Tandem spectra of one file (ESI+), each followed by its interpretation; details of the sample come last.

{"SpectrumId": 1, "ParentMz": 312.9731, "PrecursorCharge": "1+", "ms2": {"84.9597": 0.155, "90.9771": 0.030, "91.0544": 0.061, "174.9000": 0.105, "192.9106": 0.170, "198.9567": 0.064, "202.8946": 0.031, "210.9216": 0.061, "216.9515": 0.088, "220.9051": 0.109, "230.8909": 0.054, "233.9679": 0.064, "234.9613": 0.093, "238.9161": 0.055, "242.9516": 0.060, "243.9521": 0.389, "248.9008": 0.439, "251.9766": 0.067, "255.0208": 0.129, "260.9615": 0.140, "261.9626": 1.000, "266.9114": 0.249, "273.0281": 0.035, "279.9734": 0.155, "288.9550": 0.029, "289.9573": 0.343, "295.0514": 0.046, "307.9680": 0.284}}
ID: Likely inorganic or metal-containing ion. Retention 0.8 min.

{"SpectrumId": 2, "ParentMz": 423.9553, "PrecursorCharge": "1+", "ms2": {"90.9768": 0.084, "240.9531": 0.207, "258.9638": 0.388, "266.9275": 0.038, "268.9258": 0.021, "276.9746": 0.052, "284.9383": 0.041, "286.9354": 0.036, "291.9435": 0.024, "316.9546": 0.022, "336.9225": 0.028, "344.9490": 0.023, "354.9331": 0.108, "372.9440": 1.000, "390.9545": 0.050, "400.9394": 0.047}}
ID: Likely inorganic or metal-containing ion. Retention 0.8 min.

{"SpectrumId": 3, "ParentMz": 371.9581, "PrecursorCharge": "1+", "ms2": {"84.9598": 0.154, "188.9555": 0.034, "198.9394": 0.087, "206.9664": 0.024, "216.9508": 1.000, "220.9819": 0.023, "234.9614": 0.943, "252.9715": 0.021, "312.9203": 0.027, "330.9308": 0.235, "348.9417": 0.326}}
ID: Likely inorganic or metal-containing ion. Retention 0.8 min.

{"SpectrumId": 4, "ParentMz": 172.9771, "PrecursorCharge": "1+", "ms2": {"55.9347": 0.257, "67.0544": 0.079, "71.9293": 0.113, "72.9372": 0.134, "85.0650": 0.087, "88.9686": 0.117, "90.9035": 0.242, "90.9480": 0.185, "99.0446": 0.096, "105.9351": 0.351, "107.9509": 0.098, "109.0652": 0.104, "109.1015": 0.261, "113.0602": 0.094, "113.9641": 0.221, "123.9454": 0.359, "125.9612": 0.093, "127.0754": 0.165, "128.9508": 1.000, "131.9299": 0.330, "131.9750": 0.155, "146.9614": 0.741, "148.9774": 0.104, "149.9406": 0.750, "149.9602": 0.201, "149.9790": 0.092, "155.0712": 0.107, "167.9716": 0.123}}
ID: Likely inorganic or metal-containing ion. Retention 0.5 min.

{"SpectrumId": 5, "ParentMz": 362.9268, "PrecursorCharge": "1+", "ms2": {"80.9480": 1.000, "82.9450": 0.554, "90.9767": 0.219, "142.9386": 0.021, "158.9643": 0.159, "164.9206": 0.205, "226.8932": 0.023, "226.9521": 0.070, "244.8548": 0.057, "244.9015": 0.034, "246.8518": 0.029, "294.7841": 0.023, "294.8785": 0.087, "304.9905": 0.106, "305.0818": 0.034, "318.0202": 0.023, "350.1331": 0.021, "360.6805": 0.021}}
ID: Likely inorganic or metal-containing ion. Retention 0.9 min.

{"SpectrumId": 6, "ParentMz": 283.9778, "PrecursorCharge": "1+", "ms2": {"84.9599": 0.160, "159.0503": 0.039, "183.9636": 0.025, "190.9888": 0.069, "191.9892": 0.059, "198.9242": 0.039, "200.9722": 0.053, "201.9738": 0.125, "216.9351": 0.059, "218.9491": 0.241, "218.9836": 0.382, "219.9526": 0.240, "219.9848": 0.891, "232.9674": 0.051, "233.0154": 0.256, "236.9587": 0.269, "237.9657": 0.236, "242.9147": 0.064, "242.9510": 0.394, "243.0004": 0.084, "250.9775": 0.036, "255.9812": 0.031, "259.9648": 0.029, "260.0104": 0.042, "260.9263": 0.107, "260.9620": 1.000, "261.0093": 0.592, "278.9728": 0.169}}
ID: Likely inorganic or metal-containing ion. Retention 0.8 min.

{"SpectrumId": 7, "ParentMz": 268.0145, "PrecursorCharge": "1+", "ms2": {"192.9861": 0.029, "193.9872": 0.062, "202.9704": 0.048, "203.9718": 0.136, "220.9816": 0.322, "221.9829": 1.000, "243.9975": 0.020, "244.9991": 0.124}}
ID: Likely inorganic or metal-containing ion. Retention 0.8 min.

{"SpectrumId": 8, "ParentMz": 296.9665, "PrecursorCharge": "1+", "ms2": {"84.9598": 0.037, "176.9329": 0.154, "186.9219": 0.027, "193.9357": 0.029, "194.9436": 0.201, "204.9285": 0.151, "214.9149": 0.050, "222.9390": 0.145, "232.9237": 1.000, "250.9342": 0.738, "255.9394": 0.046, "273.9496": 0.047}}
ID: Likely inorganic or metal-containing ion. Retention 0.7 min.

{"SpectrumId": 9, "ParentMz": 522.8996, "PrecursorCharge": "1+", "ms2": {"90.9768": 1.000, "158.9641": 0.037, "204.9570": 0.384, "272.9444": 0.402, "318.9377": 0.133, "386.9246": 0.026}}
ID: Likely inorganic or metal-containing ion. Retention 0.8 min.

{"SpectrumId": 10, "ParentMz": 194.1176, "PrecursorCharge": "1+", "ms2": {"58.0653": [0.125, "C3H8N+"], "107.0493": [0.017, "C7H7O+ loss of C4H9NO"], "107.9600": 0.008, "108.9612": 0.032, "111.9686": 0.010, "129.9785": 0.008, "130.0166": 0.014, "135.0440": [0.382, "C8H7O2+ loss of C3H9N"], "152.9516": 0.012, "170.9734": 0.009, "176.1071": 0.008, "194.1174": [1.000, "C11H16NO2+ (precursor)"]}}
ID: Tentatively (4-carboxyphenyl)methyl-trimethylazanium, C[N+](C)(C)Cc1ccc(C(=O)O)cc1 or a related isomer (C11H16NO2, [M]+). Retention 0.6 min.
Candidates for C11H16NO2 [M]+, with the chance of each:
(4-carboxyphenyl)methyl-trimethylazanium, C[N+](C)(C)Cc1ccc(C(=O)O)cc1: 0.35
(3-carboxyphenyl)methyl-trimethylazanium, C[N+](C)(C)Cc1cccc(C(=O)O)c1: 0.06
other: 0.59

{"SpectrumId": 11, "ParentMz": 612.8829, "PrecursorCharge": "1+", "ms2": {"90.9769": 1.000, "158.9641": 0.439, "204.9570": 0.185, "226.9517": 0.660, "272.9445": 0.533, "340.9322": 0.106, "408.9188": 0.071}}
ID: Likely inorganic or metal-containing ion. Retention 0.9 min.

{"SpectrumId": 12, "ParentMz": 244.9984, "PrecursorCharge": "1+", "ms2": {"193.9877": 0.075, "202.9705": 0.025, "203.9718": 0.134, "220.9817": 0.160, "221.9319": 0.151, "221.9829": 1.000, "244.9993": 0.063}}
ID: Likely inorganic or metal-containing ion. Retention 0.8 min.

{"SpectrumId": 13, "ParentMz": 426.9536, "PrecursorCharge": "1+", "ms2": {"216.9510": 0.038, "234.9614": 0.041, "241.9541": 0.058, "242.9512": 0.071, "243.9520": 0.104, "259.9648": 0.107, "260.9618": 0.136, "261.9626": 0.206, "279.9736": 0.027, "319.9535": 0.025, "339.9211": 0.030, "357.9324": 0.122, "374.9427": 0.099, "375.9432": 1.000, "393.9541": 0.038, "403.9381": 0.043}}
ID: Likely inorganic or metal-containing ion. Retention 0.8 min.

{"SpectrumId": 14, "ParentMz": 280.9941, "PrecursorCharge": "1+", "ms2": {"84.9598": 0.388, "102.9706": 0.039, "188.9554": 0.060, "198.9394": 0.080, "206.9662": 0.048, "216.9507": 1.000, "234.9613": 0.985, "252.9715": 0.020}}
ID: Likely inorganic or metal-containing ion. Retention 0.7 min.

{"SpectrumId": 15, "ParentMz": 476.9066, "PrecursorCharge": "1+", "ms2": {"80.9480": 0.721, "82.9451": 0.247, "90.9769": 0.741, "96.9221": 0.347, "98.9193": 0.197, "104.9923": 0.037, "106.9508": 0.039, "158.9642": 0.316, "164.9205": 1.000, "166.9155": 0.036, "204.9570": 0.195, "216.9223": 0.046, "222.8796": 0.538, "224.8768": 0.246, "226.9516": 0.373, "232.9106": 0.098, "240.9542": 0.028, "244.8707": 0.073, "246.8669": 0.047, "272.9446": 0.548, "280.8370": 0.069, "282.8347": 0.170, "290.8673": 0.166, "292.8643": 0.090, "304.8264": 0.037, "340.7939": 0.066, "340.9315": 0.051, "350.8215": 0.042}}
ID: Likely inorganic or metal-containing ion. Retention 0.9 min.

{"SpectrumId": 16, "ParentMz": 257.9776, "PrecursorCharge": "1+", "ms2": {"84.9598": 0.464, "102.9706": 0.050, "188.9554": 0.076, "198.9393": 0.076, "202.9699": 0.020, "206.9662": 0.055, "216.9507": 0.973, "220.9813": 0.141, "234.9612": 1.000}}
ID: Likely inorganic or metal-containing ion. Retention 0.8 min.

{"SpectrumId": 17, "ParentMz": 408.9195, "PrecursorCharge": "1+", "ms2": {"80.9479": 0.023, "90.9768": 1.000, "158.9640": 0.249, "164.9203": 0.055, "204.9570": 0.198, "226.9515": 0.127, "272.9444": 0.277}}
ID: Likely inorganic or metal-containing ion. Retention 0.9 min.

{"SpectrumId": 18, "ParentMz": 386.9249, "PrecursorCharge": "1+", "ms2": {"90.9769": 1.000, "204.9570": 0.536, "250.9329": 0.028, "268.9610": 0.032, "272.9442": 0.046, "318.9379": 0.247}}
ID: Likely inorganic or metal-containing ion. Retention 0.8 min.

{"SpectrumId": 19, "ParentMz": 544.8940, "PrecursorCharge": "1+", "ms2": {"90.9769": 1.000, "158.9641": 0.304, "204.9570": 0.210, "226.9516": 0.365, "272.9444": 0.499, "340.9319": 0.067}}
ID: Likely inorganic or metal-containing ion. Retention 0.8 min.

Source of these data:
Source given for the study: environmental samples
Instrument: Q Exactive
Study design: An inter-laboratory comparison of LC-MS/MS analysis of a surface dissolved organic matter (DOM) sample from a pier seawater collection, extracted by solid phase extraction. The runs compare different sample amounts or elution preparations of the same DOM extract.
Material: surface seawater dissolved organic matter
Setting: pier surface seawater
Method: positive mode, MS2 DDA, Q Exactive
Extract: solid phase extraction (PPL)
Dataset: DOM Inter-Lab LC-MS/MS study - SIO DOM sample
